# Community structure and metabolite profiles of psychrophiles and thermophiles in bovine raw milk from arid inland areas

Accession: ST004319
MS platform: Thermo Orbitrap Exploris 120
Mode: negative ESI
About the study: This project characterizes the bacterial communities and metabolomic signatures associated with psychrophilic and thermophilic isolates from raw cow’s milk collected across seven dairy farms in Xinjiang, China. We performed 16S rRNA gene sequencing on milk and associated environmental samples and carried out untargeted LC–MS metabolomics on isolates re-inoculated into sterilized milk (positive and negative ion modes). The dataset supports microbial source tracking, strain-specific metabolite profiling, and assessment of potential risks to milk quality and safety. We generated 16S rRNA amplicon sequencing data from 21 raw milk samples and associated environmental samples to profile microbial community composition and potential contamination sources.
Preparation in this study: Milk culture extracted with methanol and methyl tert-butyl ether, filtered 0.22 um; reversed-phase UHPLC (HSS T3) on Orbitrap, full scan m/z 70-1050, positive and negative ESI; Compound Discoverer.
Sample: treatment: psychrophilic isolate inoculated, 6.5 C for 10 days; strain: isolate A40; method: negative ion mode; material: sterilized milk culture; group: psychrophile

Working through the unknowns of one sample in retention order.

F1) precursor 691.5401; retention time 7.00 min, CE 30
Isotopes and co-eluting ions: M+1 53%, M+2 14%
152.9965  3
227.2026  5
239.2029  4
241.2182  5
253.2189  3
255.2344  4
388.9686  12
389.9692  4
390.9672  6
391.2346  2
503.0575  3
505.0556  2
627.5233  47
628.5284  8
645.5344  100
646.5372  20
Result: Likely inorganic or metal-containing ion. (p = 0.80)

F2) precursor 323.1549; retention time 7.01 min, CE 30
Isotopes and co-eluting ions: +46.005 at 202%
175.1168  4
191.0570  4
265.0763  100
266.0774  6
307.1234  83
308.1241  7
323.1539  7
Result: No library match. Tentative formulas, best first: C14H27O6S- 0.55. Top candidate: [M-H]- of C14H28O6S. If C14H27O6S-: fragments: 307.1234 C13H23O6S-, 265.0763 C10H17O6S-, 191.0570 C7H11O6-.

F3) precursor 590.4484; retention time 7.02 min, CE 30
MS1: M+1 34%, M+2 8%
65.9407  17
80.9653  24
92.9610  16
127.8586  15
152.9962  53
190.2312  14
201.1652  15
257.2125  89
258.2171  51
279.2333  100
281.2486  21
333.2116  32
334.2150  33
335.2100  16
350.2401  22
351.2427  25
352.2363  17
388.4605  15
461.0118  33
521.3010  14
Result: Tentative composition C32H64NO6S-.

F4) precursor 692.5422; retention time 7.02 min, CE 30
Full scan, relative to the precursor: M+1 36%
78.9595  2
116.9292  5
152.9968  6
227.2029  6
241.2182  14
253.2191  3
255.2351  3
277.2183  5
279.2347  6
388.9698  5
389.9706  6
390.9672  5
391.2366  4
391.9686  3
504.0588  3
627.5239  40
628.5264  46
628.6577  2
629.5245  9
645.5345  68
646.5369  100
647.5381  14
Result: Likely inorganic or metal-containing ion. (p = 0.80)

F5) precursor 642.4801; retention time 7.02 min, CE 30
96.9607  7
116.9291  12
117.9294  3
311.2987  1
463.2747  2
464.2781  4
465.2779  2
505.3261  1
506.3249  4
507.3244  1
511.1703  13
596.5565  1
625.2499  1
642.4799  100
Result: Tentative composition C36H68NO6S-. The spectrum may be mixed.

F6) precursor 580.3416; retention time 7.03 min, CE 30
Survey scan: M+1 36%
98.0792  3
116.9291  4
128.0110  9 "C3H2N3O3-"
152.9965  24
190.9332  4
220.1488  32
221.1550  21 "C14H21O2-"
253.2178  4 "C16H29O2-"
255.2336  19 "C16H31O2-"
256.2370  4
276.1610  21 "C16H22NO3-"
279.2346  36 "C18H31O2-"
281.2499  4 "C18H33O2-"
298.0337  4
346.1774  42 "C18H24N3O4-"
347.1831  4
359.1865  59 "C21H27O5-"
360.1938  11 "C19H26N3O4-"
362.1760  20 "C23H24NO3-"
417.7088  4
532.5384  4
534.1401  16
535.1385  5
580.3420  100 "precursor"
Result: C33H46N3O6-; most likely C33H47N3O6 as [M-H]-. No structure assigned. (p = 0.74)

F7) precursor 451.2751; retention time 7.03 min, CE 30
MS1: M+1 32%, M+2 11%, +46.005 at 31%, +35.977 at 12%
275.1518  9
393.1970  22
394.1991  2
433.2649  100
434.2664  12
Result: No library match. Tentative formulas, best first: C23H39N4O3S- 0.22. Neutral losses: H2O to 433.2649.

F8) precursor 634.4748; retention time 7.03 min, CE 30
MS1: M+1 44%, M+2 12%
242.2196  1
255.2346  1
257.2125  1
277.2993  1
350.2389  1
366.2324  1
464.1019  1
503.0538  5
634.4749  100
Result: Tentative composition C34H68NO7S-. This ion alone may not settle the call.
